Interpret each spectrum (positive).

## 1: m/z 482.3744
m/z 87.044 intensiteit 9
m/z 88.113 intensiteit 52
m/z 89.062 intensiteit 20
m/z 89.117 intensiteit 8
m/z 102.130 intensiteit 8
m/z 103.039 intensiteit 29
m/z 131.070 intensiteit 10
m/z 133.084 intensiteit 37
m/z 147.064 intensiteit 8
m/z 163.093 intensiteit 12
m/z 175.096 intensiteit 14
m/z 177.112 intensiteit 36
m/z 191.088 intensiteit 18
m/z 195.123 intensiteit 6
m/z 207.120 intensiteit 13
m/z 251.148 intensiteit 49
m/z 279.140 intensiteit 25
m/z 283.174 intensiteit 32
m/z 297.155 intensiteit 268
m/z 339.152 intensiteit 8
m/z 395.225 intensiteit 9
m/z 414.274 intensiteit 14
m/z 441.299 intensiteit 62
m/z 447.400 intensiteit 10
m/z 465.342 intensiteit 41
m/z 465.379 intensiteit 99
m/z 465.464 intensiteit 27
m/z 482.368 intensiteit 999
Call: By mass alone: 103.039 C4H7O3+, 88.113 C5H14N+. No confident formula. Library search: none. tR 14.5 min.

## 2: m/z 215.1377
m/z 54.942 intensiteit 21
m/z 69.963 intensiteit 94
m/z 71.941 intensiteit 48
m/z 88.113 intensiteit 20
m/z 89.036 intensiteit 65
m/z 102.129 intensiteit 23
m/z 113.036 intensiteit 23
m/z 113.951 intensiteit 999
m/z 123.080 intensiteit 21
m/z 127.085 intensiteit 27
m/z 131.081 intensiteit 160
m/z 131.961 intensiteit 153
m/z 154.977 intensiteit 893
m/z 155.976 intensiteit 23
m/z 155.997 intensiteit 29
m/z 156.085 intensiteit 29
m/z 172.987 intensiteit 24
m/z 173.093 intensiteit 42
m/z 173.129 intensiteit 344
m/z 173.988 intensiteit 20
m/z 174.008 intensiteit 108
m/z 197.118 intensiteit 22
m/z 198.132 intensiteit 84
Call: Neutral losses: C2H2O to 173.129. By mass alone: 131.081 C5H11N2O2+. No confident formula. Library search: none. tR 14.4 min.

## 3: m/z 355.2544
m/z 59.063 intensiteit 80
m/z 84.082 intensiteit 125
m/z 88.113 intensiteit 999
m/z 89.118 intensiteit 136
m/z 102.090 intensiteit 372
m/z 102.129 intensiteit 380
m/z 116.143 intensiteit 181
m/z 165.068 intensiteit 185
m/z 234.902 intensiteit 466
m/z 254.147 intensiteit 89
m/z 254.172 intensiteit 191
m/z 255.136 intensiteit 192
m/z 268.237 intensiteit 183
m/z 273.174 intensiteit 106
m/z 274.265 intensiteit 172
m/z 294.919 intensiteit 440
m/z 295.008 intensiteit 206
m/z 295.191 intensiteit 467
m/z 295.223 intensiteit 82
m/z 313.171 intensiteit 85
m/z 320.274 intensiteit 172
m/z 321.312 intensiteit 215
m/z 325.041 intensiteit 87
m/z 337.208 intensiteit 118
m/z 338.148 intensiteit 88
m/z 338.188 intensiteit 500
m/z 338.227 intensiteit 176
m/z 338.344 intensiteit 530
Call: Neutral losses: NH3 to 338.227. By mass alone: 116.143 C7H18N+, 88.113 C5H14N+, 84.082 C5H10N+. No confident formula. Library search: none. tR 15.8 min.

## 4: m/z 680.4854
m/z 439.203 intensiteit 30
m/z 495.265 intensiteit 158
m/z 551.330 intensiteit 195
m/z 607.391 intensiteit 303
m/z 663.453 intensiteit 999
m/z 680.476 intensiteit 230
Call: Main product ions: 663.453 C42H64O4P+, 607.391 C38H56O4P+, 551.330 C34H48O4P+, 495.265 C30H40O4P+. [M+NH4]+ of C42H63O4P; probably Tris(2,4-di-tert-butylphenyl)phosphate, CC(C)(C)c1ccc(OP(=O)(Oc2ccc(C(C)(C)C)cc2C(C)(C)C)Oc2ccc(C(C)(C)C)cc2C(C)(C)C)c(C(C)(C)C)c1 or a near isomer. Likely class: Organic phosphoric acids and derivatives. Confidence 0.78. tR 15.8 min.
Ranked candidates for C42H63O4P [M+NH4]+: Tris(2,4-di-tert-butylphenyl)phosphate, CC(C)(C)c1ccc(OP(=O)(Oc2ccc(C(C)(C)C)cc2C(C)(C)C)Oc2ccc(C(C)(C)C)cc2C(C)(C)C)c(C(C)(C)C)c1 (0.36) | tris(3,5-ditert-butylphenyl) phosphate, CC(C)(C)c1cc(OP(=O)(Oc2cc(C(C)(C)C)cc(C(C)(C)C)c2)Oc2cc(C(C)(C)C)cc(C(C)(C)C)c2)cc(C(C)(C)C)c1 (0.04) | something else (0.60)

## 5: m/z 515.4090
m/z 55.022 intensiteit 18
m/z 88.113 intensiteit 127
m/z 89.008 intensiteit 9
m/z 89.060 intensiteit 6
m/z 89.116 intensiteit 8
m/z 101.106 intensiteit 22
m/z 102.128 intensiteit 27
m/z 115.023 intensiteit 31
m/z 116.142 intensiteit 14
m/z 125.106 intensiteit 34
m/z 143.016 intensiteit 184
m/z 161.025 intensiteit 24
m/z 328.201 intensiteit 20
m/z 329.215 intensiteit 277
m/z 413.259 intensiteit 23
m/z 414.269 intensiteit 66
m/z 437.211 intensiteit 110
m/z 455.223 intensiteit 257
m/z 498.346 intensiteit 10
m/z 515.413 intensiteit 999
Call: By mass alone: 102.128 C6H16N+, 88.113 C5H14N+. No confident formula. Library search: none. tR 17.4 min.

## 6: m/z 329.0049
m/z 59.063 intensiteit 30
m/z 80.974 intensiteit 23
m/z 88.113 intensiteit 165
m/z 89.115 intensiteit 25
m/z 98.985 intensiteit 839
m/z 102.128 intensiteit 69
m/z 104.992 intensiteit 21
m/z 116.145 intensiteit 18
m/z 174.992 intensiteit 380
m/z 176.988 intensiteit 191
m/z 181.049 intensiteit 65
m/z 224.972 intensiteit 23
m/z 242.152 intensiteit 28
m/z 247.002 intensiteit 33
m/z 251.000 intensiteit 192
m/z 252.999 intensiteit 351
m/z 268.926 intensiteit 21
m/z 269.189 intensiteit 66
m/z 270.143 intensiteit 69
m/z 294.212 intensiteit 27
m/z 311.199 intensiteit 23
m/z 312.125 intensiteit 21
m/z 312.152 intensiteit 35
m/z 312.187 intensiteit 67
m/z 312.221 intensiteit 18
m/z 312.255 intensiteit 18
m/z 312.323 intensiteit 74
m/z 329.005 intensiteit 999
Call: By mass alone: 102.128 C6H16N+, 88.113 C5H14N+. No confident formula. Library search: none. tR 14.4 min.

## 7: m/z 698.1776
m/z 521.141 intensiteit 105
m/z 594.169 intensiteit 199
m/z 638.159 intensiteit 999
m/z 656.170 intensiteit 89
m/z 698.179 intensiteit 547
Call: Neutral losses: C2H4O2 to 638.159. Ranked ion formulas (unconfirmed): C26H36NO21+ (score 0.16, explains 100%). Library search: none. tR 17.2 min.

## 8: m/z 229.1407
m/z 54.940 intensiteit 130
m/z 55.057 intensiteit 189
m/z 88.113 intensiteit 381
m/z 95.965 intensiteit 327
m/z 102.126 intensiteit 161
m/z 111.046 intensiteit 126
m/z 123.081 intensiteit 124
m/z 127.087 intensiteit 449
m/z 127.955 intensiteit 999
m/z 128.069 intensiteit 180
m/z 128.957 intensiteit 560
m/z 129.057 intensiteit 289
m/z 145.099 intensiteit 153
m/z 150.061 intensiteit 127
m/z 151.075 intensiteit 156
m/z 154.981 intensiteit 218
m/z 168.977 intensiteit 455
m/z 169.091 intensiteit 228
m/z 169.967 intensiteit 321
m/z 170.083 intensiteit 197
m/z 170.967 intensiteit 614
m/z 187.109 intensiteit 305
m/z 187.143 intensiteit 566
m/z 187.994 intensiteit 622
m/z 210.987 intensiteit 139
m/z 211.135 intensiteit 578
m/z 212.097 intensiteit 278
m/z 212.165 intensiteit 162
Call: No confident formula. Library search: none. tR 16.1 min.

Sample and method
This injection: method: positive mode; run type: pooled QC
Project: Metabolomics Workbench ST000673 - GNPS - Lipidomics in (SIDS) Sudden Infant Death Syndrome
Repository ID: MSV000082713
